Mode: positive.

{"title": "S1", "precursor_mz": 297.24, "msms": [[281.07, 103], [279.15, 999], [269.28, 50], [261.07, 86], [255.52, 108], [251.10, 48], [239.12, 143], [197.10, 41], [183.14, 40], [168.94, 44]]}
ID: Ion formula probably C18H33O3+. The call may need more than this one scan. Elutes at 81.3 min. CE 35.

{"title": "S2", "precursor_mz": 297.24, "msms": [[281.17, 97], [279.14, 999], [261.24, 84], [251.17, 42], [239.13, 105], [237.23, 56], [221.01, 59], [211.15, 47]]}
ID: Ion formula probably C18H33O3+. The call may need more than this one scan. Elutes at 81.9 min. CE 35.

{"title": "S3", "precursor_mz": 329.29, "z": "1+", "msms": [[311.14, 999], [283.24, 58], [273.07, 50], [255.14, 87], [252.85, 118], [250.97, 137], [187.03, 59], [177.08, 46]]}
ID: Ion formula probably C20H41OS+. The call may need more than this one scan. Elutes at 81.9 min. CE 35.

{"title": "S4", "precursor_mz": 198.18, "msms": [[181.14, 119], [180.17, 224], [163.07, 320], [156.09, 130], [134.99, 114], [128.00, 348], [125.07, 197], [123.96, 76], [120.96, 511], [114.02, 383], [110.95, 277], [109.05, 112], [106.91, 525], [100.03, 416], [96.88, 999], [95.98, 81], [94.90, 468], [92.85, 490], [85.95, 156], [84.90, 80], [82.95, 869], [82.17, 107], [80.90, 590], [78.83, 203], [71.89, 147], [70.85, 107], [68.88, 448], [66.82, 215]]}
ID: Ion formula probably C12H24NO+. The call may need more than this one scan. Elutes at 82.2 min. CE 35.

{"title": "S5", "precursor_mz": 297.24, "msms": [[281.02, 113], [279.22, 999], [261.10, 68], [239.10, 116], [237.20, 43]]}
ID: Ion formula probably C18H33O3+. The call may need more than this one scan. Elutes at 82.8 min. CE 35.

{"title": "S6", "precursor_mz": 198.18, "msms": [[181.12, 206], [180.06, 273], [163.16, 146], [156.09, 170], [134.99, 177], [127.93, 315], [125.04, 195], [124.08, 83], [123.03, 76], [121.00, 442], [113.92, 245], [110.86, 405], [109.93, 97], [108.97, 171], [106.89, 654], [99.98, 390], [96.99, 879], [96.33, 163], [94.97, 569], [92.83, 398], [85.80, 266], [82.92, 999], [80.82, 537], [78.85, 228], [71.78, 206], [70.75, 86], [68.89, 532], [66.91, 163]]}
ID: Ion formula probably C12H24NO+. The call may need more than this one scan. Elutes at 83.0 min. CE 35.

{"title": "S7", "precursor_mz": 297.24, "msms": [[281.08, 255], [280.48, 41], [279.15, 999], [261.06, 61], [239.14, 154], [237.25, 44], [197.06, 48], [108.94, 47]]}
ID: Ion formula probably C18H33O3+. The call may need more than this one scan. Elutes at 83.4 min. CE 35.

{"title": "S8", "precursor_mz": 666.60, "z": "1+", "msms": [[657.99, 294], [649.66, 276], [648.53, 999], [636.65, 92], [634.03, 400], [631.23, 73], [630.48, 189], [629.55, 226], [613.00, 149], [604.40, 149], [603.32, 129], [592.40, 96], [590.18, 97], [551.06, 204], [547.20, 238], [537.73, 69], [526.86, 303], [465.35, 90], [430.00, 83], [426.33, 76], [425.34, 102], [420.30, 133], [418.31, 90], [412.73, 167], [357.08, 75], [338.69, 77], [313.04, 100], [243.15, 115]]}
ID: Ion formula probably C41H80NO5+. The call may need more than this one scan. Elutes at 83.5 min. CE 35.

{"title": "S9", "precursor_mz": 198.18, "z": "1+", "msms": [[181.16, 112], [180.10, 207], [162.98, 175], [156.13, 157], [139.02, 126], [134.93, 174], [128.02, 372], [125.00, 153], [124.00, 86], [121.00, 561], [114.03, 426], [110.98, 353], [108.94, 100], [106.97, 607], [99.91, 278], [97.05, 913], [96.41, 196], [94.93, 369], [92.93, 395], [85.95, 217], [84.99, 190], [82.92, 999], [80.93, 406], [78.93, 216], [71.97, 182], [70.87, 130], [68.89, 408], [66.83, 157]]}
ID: Ion formula probably C12H24NO+. The call may need more than this one scan. Elutes at 83.5 min. CE 35.

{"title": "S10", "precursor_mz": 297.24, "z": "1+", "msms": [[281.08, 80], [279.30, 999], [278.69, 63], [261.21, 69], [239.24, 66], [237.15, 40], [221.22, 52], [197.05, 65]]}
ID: Ion formula probably C18H33O3+. The call may need more than this one scan. Elutes at 84.1 min. CE 35.

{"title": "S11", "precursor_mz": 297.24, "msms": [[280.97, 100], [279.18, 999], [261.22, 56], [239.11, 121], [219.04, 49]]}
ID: Ion formula probably C18H33O3+. The call may need more than this one scan. The spectrum may be mixed. Elutes at 84.9 min. CE 35.

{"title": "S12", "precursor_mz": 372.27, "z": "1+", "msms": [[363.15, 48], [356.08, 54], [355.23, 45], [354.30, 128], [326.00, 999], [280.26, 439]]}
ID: Ion formula probably C20H38NO5+. The call may need more than this one scan. Elutes at 85.5 min. CE 35.

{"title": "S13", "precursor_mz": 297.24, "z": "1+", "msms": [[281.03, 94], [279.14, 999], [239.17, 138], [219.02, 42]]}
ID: Ion formula probably C18H33O3+. The call may need more than this one scan. Elutes at 85.6 min. CE 35.

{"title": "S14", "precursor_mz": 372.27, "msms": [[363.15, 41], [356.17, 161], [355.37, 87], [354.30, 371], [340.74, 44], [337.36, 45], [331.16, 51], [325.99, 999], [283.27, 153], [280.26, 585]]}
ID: Ion formula probably C20H38NO5+. The call may need more than this one scan. Elutes at 86.5 min. CE 35.

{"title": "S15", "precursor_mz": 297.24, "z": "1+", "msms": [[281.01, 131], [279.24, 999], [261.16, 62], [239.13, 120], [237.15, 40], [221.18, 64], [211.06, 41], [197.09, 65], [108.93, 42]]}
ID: Ion formula probably C18H33O3+. The call may need more than this one scan. Elutes at 89.4 min. CE 35.

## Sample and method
Acquired on: LTQ-FT (Thermo Fisher Scientific)
Sample metadata: blank or medium control
Project: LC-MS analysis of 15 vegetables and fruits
